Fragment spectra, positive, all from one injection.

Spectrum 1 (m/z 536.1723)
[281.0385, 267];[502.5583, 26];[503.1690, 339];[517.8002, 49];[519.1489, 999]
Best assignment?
Likely siloxane background ion. This scan alone may not settle the call. Confidence 0.93. Elutes at 0.1 min.

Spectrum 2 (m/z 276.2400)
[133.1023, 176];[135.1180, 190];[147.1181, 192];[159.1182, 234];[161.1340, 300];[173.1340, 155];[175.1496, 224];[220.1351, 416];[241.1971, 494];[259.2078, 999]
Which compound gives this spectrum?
Unknown. Elutes at 0.4 min.

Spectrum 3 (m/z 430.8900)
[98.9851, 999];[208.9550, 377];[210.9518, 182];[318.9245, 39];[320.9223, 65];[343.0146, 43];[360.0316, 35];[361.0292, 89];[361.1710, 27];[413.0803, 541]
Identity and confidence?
Likely inorganic or metal-containing ion. Confidence 0.80. Elutes at 1.0 min.

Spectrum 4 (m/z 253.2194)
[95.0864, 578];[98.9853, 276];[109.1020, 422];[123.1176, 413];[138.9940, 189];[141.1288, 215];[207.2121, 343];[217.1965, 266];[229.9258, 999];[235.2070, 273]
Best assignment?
Ion formula probably C16H29O2+. Confidence 0.56. Elutes at 1.1 min.
Assigned peaks: 95.0864 C7H11+; 109.1020 C8H13+; 123.1176 C9H15+; 141.1288 C9H17O+; 207.2121 C15H27+ (loss of CH2O2); 217.1965 C16H25+ (loss of 2 H2O); 235.2070 C16H27O+ (loss of H2O)

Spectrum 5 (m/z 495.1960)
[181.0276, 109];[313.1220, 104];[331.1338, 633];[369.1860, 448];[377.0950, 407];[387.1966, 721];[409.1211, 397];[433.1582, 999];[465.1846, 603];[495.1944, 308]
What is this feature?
Mass differences fit CH2O to 465.1846. Ranked ion formulas (unconfirmed): C21H37O9P2+, score 0.67. If right, neutral C21H36O9P2, [M+H]+. Assuming C21H37O9P2+: main product ions: 465.1846 C20H35O8P2+, 433.1582 C19H31O7P2+, 409.1211 C16H27O8P2+, 387.1966 C19H32O6P+, 377.0950 C15H23O7P2+, 369.1860 C19H30O5P+, 331.1338 C15H24O6P+, 313.1220 C15H22O5P+, 181.0276 C5H10O5P+. Elutes at 1.3 min.

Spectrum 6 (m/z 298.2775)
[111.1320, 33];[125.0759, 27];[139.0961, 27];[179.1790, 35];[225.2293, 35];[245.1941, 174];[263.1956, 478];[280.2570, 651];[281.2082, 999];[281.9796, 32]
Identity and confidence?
Ion formula C18H36NO2+; adduct and structure open. This scan alone may not settle the call. Much of the strong signal is not assigned to this ion. Elutes at 1.8 min.

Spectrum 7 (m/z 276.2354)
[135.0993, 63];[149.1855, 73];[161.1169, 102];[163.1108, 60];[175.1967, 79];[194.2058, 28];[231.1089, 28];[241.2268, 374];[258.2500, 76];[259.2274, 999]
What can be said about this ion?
Ion formula C18H30NO+; adduct and structure open. This scan alone may not settle the call. Elutes at 1.8 min.

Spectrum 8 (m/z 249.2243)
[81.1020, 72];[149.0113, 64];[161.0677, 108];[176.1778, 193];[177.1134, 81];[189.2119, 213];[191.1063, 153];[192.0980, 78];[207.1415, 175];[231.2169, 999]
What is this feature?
Ion formula probably C17H29O+. This scan alone may not settle the call. Elutes at 1.9 min.

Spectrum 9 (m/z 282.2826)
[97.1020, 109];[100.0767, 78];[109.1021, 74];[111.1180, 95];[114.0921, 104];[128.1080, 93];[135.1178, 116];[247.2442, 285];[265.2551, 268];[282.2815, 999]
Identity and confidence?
Tentatively the lipid FA 18:1 amide (C18H35NO, [M+H]+). Confidence 0.53. Elutes at 1.9 min.
Assigned peaks: 97.1020 C7H13+; 100.0767 C5H10NO+; 109.1021 C8H13+; 111.1180 C8H15+; 114.0921 C6H12NO+; 128.1080 C7H14NO+; 135.1178 C10H15+; 247.2442 C18H31+ (loss of H2O + NH3); 265.2551 C18H33O+ (loss of NH3); 282.2815 precursor

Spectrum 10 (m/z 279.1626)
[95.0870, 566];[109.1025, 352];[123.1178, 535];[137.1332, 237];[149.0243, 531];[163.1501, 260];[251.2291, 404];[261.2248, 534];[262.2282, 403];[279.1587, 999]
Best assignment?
C16H23O4+; most likely C16H22O4 as [M+H]+. No structure assigned. This scan alone may not settle the call. Confidence 0.80. Elutes at 2.2 min.
Assigned peaks: 95.0870 C7H11+; 109.1025 C8H13+; 123.1178 C9H15+; 137.1332 C10H17+; 149.0243 C8H5O3+; 163.1501 C12H19+; 279.1587 precursor

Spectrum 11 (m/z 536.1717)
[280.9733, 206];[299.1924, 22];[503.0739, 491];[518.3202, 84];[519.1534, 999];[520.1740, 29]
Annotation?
Likely siloxane background ion. This scan alone may not settle the call. Confidence 0.93. Elutes at 2.3 min.

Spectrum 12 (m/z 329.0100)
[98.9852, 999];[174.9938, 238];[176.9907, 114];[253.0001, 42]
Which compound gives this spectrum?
Likely inorganic or metal-containing ion. This scan alone may not settle the call. Confidence 0.55. Elutes at 2.4 min.

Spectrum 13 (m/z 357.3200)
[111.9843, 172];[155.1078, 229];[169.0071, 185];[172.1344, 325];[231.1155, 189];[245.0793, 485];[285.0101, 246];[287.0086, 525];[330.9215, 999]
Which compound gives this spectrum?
Fragments with one fitting formula: 155.1078 C9H15O2+. Elutes at 2.8 min.

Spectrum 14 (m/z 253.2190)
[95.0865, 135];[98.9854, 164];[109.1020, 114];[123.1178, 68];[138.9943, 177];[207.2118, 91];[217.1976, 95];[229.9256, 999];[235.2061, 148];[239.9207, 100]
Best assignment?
Fragments with one fitting formula: 123.1178 C9H15+, 109.1020 C8H13+, 95.0865 C7H11+. Elutes at 3.0 min.

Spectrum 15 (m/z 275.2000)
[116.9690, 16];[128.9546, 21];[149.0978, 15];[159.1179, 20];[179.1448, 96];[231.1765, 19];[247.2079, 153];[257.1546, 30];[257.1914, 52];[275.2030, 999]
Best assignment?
Fragments with one fitting formula: 159.1179 C12H15+. Elutes at 3.1 min.

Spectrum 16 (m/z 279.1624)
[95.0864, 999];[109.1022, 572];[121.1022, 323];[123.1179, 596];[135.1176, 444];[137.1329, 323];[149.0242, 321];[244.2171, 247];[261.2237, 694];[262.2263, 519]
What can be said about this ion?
C16H23O4+; most likely C16H22O4 as [M+H]+. No structure assigned. Class: Benzene and substituted derivatives. Confidence 0.80. Elutes at 3.3 min.
Chance of each structure for C16H22O4 [M+H]+: Dibutyl phthalate, CCCCOC(=O)c1ccccc1C(=O)OCCCC, p=14%; Diisobutyl phthalate, CC(C)COC(=O)c1ccccc1C(=O)OCC(C)C, p=11%; MEHP, CCCCC(CC)COC(=O)c1ccccc1C(=O)O, p=4%; Octyl hydrogen phthalate, CCCCCCCCOC(=O)c1ccccc1C(=O)O, p=3%; something else, p=68%
Assigned peaks: 95.0864 C7H11+; 109.1022 C8H13+; 121.1022 C9H13+; 123.1179 C9H15+; 135.1176 C10H15+; 137.1329 C10H17+; 149.0242 C8H5O3+

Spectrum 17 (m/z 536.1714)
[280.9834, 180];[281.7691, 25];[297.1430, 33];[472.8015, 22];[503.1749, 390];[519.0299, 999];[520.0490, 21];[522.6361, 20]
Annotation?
Likely siloxane background ion. This scan alone may not settle the call. Confidence 0.93. Elutes at 3.3 min.

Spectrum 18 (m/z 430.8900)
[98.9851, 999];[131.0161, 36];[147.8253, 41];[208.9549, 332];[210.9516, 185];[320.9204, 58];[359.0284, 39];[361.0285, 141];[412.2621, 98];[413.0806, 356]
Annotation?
Likely inorganic or metal-containing ion. Confidence 0.80. Elutes at 3.4 min.

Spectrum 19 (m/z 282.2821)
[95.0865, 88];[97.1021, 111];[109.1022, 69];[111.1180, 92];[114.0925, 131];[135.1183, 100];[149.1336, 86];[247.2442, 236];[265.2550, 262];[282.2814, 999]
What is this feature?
Tentatively the lipid FA 18:1 amide (C18H35NO, [M+H]+). Confidence 0.52. Elutes at 4.1 min.
Assigned peaks: 95.0865 C7H11+; 97.1021 C7H13+; 109.1022 C8H13+; 111.1180 C8H15+; 114.0925 C6H12NO+; 135.1183 C10H15+; 149.1336 C11H17+; 247.2442 C18H31+ (loss of H2O + NH3); 265.2550 C18H33O+ (loss of NH3); 282.2814 precursor

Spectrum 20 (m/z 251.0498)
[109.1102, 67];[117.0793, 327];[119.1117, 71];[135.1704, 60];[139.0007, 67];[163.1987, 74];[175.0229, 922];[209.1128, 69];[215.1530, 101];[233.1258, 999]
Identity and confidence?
Likely inorganic or metal-containing ion. This scan alone may not settle the call. Confidence 0.75. Elutes at 4.2 min.

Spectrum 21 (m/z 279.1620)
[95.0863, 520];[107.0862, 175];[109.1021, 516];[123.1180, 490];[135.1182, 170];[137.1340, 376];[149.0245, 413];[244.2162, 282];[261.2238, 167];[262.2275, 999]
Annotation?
C16H23O4+; most likely C16H22O4 as [M+H]+. No structure assigned. Class: Benzene and substituted derivatives. Confidence 0.80. Elutes at 4.4 min.
Chance of each structure for C16H22O4 [M+H]+: Dibutyl phthalate, CCCCOC(=O)c1ccccc1C(=O)OCCCC, p=14%; Diisobutyl phthalate, CC(C)COC(=O)c1ccccc1C(=O)OCC(C)C, p=11%; MEHP, CCCCC(CC)COC(=O)c1ccccc1C(=O)O, p=4%; Octyl hydrogen phthalate, CCCCCCCCOC(=O)c1ccccc1C(=O)O, p=3%; something else, p=68%
Assigned peaks: 95.0863 C7H11+; 107.0862 C8H11+; 109.1021 C8H13+; 123.1180 C9H15+; 135.1182 C10H15+; 137.1340 C10H17+; 149.0245 C8H5O3+

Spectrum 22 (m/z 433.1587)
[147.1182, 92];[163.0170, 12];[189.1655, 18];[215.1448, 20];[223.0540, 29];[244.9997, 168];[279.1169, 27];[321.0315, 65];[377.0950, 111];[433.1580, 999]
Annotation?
Mass differences fit C4H8 to 377.0950. Fragments with one fitting formula: 147.1182 C11H15+. Ranked ion formulas (unconfirmed): C19H31O7P2+, score 0.08. Elutes at 4.9 min.

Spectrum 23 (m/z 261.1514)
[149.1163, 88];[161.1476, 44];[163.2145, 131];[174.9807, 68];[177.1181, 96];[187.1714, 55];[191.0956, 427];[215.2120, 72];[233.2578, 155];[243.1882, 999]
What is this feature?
Ion formula C16H21O3+; adduct and structure open. This scan alone may not settle the call. Much of the strong signal is not assigned to this ion. Elutes at 5.7 min.

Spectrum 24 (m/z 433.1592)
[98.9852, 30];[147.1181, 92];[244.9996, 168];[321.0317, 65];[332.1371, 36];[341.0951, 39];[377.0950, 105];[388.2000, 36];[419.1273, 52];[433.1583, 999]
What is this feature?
Mass differences fit C4H8 to 377.0950. Fragments with one fitting formula: 147.1181 C11H15+. Elutes at 6.0 min.

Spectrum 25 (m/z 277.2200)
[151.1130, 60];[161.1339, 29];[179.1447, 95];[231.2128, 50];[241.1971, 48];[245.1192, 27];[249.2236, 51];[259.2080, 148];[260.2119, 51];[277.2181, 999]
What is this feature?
Mass differences fit CO to 249.2236. Elutes at 6.2 min.

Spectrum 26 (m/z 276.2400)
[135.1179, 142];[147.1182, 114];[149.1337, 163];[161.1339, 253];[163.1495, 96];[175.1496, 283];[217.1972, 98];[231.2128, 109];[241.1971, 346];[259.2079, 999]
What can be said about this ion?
Unassigned. Elutes at 6.2 min.

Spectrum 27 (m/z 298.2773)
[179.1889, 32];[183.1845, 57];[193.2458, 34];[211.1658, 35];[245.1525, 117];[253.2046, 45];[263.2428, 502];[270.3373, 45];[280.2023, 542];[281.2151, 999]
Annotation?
Ion formula C18H36NO2+; adduct and structure open. This scan alone may not settle the call. Much of the strong signal is not assigned to this ion. Elutes at 6.5 min.

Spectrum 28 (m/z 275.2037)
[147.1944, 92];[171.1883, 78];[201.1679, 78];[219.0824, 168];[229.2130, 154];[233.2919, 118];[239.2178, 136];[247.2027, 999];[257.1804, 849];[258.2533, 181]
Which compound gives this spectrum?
Ion formula C18H27O2+; adduct and structure open. This scan alone may not settle the call. Much of the strong signal is not assigned to this ion. Elutes at 6.7 min.

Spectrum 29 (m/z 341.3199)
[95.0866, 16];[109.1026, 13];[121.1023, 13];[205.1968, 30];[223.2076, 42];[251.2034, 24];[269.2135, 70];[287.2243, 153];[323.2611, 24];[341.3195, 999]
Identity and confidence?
Fragments with one fitting formula: 121.1023 C9H13+, 109.1026 C8H13+, 95.0866 C7H11+. Elutes at 6.7 min.

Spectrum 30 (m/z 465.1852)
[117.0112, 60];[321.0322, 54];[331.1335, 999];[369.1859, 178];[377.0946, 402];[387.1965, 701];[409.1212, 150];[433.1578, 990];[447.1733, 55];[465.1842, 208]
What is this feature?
Mass differences fit CH4O to 433.1578, C4H8 to 409.1212. Elutes at 6.9 min.

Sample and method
Sample origin: Mus musculus
Instrument: LTQ Orbitrap Velos
Preparation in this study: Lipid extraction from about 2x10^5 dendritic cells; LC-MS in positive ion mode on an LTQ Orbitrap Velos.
Sample metadata: treatment: mock inoculum; method: lipidomics, positive mode, LTQ Orbitrap Velos; material: dendritic cells; time: 24 h
Data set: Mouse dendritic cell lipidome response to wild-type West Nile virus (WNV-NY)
